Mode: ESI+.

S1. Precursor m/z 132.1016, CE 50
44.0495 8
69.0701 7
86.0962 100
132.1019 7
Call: Likely Leucine, CC(C)CC(N)C(=O)O or a close isomer (C6H13NO2, [M+H]+). RT = 733 s.
Structure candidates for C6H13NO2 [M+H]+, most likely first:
  Leucine, CC(C)CC(N)C(=O)O, p=0.82
  something else, p=0.18
Fragment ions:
  132.1019 = C6H14NO2+ (precursor)
  86.0962 = C5H12N+ loss of CH2O2
  69.0701 = C5H9+ loss of CH5NO2
  44.0495 = C2H6N+ loss of C4H8O2

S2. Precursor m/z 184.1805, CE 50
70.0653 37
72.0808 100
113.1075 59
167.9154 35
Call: Likely formula C10H21N3 ([M+H]+, ion C10H22N3+). RT = 733 s.
Structure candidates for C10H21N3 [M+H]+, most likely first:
  CN(C)CCN(C)C1C=CNCC1 (in silico), p=0.07
  N'-(3,4,5,6-tetrahydro-2H-azepin-7-yl)butane-1,4-diamine, NCCCCNC1=NCCCCC1, p=0.04
  something else, p=0.89
Fragment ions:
  113.1075 = C6H13N2+ loss of C4H9N
  72.0808 = C4H10N+
  70.0653 = C4H8N+

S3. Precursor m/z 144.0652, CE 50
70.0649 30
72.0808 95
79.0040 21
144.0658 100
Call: [M+H]+ of C6H9NO3; best candidate, uncertain: Trimethadione, CN1C(=O)OC(C)(C)C1=O. The spectrum may be mixed. RT = 733 s.
Structure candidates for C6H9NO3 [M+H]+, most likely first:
  Trimethadione, CN1C(=O)OC(C)(C)C1=O, p=0.65
  4-ethyl-3-methyl-1,3-oxazolidine-2,5-dione, CCC1C(=O)OC(=O)N1C, p=0.04
  3-amino-3,4-dimethyloxolane-2,5-dione, CC1C(=O)OC(=O)C1(C)N, p=0.03
  something else, p=0.28
Fragment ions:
  144.0658 = C6H10NO3+ (precursor)
  72.0808 = C4H10N+ loss of C2O3
  70.0649 = C4H8N+ loss of C2H2O3

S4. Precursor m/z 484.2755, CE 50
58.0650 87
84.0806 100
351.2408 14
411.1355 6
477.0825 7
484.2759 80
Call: By mass alone: 84.0806 C5H10N+, 58.0650 C3H8N+. Tentative formulas, best first: C21H42NO11+ 0.11. RT = 734 s

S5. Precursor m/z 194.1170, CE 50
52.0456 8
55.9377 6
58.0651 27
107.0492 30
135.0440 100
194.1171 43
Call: Neutral losses: C3H9N to 135.0440. By mass alone: 107.0492 C7H7O+, 58.0651 C3H8N+. RT = 734 s

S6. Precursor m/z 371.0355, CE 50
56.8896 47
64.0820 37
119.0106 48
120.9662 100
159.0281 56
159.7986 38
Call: Ion formula C10H13N4NaO8P+; adduct and structure open. This scan alone may not settle the call. Some main peaks are unassigned, so the spectrum may be mixed. RT = 734 s

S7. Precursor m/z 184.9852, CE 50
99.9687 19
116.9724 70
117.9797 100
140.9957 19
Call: Likely inorganic or metal-containing ion. RT = 735 s

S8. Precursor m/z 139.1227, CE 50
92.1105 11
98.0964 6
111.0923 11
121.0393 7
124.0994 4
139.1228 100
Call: Ion formula C8H15N2+; adduct and structure open. RT = 735 s.
Fragment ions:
  139.1228 = C8H15N2+ (precursor)
  111.0923 = C6H11N2+ loss of C2H4
  98.0964 = C6H12N+ loss of C2H3N

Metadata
Sample origin: Homo sapiens (uninfected)
MS platform: Thermo Orbitrap Exploris 240
Run details: dose: 41 µM; material: red blood cells; time: 12 h; health: uninfected; chromatography: HILIC; Atlantis Premier BEH Z-HILIC (100 x 2.1mm, 1.7um)
Title: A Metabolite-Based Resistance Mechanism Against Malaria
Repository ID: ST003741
